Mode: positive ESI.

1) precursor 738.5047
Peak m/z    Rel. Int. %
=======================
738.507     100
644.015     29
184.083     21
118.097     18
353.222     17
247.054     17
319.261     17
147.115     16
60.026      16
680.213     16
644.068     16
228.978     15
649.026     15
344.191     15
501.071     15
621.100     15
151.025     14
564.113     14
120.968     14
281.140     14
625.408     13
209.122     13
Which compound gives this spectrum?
Best ion formula, uncertain: C41H73NO8P+. A better scan would help confirm this. It comes off at 6.1 min.

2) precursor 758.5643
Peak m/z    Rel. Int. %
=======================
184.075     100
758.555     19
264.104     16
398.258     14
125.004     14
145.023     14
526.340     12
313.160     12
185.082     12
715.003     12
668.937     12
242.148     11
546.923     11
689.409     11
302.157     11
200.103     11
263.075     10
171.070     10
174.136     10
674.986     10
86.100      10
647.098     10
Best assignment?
Likely formula C42H80NO8P ([M+H]+, ion C42H81NO8P+). A better scan would help confirm this. It comes off at 6.4 min.
Peak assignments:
  184.075 C12H10NO+
  185.082 C9H13O4+
  264.104 C17H14NO2+
  302.157 C21H20NO+
  313.160 C23H21O+

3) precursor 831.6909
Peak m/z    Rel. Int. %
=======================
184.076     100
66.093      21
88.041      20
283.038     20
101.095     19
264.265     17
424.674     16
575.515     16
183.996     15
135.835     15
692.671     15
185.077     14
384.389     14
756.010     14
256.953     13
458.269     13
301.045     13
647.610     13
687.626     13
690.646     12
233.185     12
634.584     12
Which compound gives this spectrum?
Best ion formula, uncertain: C47H96N2O7P+. A better scan would help confirm this. It comes off at 7.0 min.

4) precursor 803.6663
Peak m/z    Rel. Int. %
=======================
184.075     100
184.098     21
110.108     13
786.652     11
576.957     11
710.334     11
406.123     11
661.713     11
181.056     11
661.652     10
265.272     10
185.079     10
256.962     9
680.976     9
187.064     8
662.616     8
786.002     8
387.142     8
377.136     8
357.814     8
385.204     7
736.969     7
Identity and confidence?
Best ion formula, uncertain: C45H92N2O7P+. It comes off at 7.3 min.
Peak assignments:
  184.098 C9H14NO3+
  662.616 C39H85NO4P+ (C6H7NO3 lost)

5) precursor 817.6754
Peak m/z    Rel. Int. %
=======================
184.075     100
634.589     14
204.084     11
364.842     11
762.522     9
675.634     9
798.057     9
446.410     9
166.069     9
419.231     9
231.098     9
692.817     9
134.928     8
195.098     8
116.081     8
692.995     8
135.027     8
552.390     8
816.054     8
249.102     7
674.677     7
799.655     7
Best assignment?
Probably PC O-38:2, C46H90NO7P, as [M+NH4]+. A better scan would help confirm this. It comes off at 7.4 min.

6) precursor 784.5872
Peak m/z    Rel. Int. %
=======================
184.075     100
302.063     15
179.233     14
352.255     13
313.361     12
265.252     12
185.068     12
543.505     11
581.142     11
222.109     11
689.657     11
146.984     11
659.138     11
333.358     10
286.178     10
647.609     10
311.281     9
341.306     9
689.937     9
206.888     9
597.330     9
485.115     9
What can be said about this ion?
Likely formula C44H82NO8P ([M+H]+, ion C44H83NO8P+). Class: Glycerophospholipids. It comes off at 7.4 min.
Peak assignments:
  146.984 C4H4O4P+
  184.075 C12H10NO+
  265.252 C18H33O+
  341.306 C21H41O3+

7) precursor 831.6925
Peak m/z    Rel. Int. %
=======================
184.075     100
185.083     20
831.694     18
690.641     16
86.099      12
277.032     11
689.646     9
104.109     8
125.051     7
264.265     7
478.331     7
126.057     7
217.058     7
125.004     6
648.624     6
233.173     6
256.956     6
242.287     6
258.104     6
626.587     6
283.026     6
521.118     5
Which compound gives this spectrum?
Best ion formula, uncertain: C47H96N2O7P+. It comes off at 7.5 min.
Peak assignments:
  217.058 C4H14N2O6P+
  478.331 C24H49NO6P+
  690.641 C44H84NO4+ (C3H12NO3P lost)

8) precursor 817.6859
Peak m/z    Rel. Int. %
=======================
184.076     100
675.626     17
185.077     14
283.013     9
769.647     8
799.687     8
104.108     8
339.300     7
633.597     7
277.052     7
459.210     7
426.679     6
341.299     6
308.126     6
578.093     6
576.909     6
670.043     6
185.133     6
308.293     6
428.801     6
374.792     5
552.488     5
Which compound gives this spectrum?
Best ion formula, uncertain: C46H94N2O7P+. A better scan would help confirm this. It comes off at 7.5 min.
Peak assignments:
  104.108 C5H14NO+
  184.076 C12H10NO+
  185.133 C14H17+
  308.293 C20H38NO+
  339.300 C20H39N2O2+

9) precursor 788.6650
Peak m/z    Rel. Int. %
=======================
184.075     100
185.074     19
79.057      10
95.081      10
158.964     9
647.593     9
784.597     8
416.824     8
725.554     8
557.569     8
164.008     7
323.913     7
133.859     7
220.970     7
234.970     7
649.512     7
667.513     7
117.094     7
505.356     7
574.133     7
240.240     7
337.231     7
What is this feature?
Likely formula C44H87N2O6P ([M+NH4]+, ion C44H91N3O6P+). It comes off at 7.6 min.
Peak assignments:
  557.569 C39H73O+

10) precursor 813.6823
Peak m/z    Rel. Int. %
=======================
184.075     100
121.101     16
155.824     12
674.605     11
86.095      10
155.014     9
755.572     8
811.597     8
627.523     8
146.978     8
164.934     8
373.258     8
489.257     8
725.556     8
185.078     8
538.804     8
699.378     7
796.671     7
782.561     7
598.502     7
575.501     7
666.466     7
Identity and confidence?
Likely formula C47H93N2O6P ([M+H]+, ion C47H94N2O6P+). Class: Sphingolipids. It comes off at 7.8 min.
Peak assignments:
  121.101 C9H13+
  184.075 C12H10NO+
  627.523 C36H72N2O4P+ (C11H22O2 lost)

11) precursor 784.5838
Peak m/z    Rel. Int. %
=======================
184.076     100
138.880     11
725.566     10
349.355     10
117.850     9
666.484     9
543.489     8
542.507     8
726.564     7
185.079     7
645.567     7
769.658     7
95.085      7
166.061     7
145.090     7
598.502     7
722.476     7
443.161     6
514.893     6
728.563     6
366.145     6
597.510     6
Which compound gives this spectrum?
Likely formula C44H82NO8P ([M+H]+, ion C44H83NO8P+). It comes off at 7.8 min.
Peak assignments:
  95.085 C7H11+
  184.076 C12H10NO+
  366.145 C18H25NO5P+
  543.489 C33H68O3P+
  666.484 C38H69NO6P+ (C6H14O2 lost)
  728.563 C41H79NO7P+ (C3H4O lost)

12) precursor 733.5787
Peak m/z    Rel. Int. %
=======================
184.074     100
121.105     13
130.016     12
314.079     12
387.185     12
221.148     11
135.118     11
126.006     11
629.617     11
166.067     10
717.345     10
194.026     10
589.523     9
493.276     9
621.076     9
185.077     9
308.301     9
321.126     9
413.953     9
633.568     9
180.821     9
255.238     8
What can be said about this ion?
Tentatively the lipid PC O-32:2 (C40H78NO7P, [M+NH4]+). A better scan would help confirm this. It comes off at 7.9 min.
Peak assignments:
  135.118 C10H15+
  166.067 C12H8N+
  221.148 C9H21N2O4+
  629.617 C38H81N2O4+ (C2HO3P lost)

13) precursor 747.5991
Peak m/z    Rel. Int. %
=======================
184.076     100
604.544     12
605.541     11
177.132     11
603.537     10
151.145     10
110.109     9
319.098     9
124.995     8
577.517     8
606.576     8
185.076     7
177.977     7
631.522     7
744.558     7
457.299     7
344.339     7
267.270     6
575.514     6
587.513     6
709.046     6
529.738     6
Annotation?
Best ion formula, uncertain: C41H84N2O7P+. It comes off at 8.2 min.
Peak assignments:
  184.076 C12H10NO+
  267.270 C18H35O+
  575.514 C34H72O4P+ (C7H12N2O3 lost)
  604.544 C35H75NO4P+ (C6H9NO3 lost)

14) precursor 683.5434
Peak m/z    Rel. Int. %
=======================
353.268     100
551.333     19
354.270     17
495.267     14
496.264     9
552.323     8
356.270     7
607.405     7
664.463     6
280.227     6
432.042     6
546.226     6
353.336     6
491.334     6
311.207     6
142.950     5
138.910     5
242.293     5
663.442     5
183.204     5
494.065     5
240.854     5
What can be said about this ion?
Composition C38H76NaO8+; not identified further. A better scan would help confirm this. It comes off at 8.4 min.
Peak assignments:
  311.207 C14H31O7+

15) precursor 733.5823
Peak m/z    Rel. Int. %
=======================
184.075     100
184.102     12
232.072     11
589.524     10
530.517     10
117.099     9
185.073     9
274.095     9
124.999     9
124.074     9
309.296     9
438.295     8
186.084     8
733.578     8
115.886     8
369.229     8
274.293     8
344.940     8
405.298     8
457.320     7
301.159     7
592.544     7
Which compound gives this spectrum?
Tentatively the lipid PC O-32:2 (C40H78NO7P, [M+NH4]+). It comes off at 8.4 min.
Peak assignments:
  232.072 C9H15NO4P+
  438.295 C21H45NO6P+
  530.517 C32H68NO4+
  592.544 C34H75NO4P+ (C6H7NO3 lost)
  733.578 C40H82N2O7P+ precursor

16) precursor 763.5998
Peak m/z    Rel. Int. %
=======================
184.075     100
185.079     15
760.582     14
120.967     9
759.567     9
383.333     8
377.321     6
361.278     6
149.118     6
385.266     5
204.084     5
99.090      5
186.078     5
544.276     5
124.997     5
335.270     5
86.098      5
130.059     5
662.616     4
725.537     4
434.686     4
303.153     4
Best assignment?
Likely formula C41H80NO8P ([M+NH4]+, ion C41H84N2O8P+). It comes off at 8.5 min.
Peak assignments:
  86.098 C5H12N+
  120.967 C2H2O4P+
  124.997 C4HN2O3+
  149.118 C7H17O3+
  383.333 C27H43O+

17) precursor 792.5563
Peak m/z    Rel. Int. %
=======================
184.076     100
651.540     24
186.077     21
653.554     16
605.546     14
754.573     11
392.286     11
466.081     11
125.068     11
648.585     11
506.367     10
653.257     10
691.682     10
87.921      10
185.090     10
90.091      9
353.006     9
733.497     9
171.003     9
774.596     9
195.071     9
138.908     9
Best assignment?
Best ion formula, uncertain: C45H79NO8P+. It comes off at 8.8 min.
Peak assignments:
  90.091 C4H12NO+
  184.076 C12H10NO+
  186.077 C8H12NO4+
  651.540 C43H71O4+ (C2H8NO4P lost)
  653.554 C43H73O4+ (C2H6NO4P lost)

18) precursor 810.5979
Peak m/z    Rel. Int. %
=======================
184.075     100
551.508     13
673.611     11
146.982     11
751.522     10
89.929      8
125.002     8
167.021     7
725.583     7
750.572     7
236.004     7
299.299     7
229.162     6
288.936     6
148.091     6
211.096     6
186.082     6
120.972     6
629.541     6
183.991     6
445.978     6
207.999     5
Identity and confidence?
Probably PC 38:4, C46H84NO8P, as [M+H]+. It comes off at 8.8 min.
Peak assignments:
  207.999 C5H7NO6P+
  211.096 C11H15O4+
  673.611 C44H81O4+ (C2H4NO4P lost)
  725.583 C43H82O6P+ (C3H3NO2 lost)
  751.522 C43H76O8P+ (C3H9N lost)

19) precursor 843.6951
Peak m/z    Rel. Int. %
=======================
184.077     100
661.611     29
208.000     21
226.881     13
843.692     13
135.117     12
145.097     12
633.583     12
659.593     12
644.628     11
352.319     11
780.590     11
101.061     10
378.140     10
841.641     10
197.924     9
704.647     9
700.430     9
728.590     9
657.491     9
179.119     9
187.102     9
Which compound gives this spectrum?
Tentatively the lipid PC O-40:3 (C48H92NO7P, [M+NH4]+). It comes off at 9.0 min.
Peak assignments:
  101.061 C5H9O2+
  135.117 C10H15+
  145.097 C6H13N2O2+
  184.077 C12H10NO+
  208.000 C5H7NO6P+
  352.319 C22H42NO2+
  657.491 C37H70O7P+ (C11H26N2 lost)
  728.590 C42H83NO6P+ (C6H13NO lost)
  843.692 C48H96N2O7P+ precursor

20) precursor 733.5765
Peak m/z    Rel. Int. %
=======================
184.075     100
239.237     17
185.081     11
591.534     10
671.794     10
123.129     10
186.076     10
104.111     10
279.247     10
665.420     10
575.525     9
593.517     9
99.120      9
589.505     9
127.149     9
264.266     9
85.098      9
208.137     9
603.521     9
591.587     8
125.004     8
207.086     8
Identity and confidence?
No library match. Formula: undetermined. Low-mass fragments fit 127.149 C9H19+. It comes off at 9.1 min.

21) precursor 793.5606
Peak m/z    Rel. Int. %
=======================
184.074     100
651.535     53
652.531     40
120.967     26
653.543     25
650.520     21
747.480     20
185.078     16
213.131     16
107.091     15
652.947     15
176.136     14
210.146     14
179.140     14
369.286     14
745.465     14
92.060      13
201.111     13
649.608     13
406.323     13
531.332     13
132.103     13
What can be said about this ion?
Best ion formula, uncertain: C45H79NO8P+. It comes off at 9.2 min.

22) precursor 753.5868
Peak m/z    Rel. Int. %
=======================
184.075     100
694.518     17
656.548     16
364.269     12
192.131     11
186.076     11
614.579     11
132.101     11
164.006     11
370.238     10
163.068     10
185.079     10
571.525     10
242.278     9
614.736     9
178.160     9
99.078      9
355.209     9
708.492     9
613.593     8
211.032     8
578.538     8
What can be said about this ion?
Best ion formula, uncertain: C43H82N2O6P+. A better scan would help confirm this. It comes off at 9.5 min.
Peak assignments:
  178.160 C12H20N+
  184.075 C12H10NO+
  613.593 C42H77O2+ (CH5N2O4P lost)
  694.518 C40H73NO6P+ (C3H9N lost)

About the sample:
Instrument: maXis
Sample metadata: run type: blank
Project: CF Strains ASM Media
